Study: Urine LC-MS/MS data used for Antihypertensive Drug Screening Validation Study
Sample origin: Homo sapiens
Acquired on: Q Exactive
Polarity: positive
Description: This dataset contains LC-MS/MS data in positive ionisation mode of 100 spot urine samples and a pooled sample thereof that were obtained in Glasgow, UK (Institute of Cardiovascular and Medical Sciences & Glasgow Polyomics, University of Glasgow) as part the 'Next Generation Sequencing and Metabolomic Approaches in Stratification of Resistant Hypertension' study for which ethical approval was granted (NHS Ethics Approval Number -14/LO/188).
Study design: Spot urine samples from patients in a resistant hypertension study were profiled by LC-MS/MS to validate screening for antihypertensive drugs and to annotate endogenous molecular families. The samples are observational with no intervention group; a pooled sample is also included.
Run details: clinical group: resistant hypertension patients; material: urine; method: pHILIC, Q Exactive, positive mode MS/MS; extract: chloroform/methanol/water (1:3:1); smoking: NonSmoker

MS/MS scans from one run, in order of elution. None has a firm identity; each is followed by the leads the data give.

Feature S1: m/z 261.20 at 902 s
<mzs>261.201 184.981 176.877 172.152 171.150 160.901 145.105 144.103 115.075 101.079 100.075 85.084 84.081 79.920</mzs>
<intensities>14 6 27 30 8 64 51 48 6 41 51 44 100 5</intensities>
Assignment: Ion formula probably C12H26N3O3+. The selected precursor is its M+1 isotope peak.

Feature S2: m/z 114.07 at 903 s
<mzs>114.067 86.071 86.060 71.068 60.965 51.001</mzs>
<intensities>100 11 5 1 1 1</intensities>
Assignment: No formula scored well. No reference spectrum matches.

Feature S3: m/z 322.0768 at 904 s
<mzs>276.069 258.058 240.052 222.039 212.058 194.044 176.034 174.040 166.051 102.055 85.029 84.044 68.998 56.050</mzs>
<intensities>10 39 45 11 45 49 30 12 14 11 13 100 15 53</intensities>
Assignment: By mass alone: 174.040 C6H8NO5+, 102.055 C4H8NO2+, 85.029 C4H5O2+, 84.044 C4H6NO+, 56.050 C3H6N+. No formula scored well. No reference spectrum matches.

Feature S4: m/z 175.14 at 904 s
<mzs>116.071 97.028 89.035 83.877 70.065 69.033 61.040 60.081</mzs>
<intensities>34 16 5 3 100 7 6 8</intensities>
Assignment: No formula scored well. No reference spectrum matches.

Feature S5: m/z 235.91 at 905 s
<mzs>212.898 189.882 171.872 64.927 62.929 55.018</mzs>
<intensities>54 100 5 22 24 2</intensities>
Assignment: Reads as inorganic or metal-containing ion.

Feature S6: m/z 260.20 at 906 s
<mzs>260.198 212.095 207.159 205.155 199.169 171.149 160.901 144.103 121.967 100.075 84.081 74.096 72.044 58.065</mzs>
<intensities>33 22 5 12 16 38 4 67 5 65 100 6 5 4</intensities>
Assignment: By mass alone: 100.075 C5H10NO+, 84.081 C5H10N+, 74.096 C4H12N+, 72.044 C3H6NO+. No formula scored well. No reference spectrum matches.

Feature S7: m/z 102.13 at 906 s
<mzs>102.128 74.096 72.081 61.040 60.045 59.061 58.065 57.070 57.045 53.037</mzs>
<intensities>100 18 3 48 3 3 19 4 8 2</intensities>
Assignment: No formula scored well. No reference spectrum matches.

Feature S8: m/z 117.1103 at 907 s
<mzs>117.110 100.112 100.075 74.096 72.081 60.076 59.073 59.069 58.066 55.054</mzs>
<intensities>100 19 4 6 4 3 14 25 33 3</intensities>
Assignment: The ion is C6H14NO+. The selected precursor is its M+1 isotope peak.
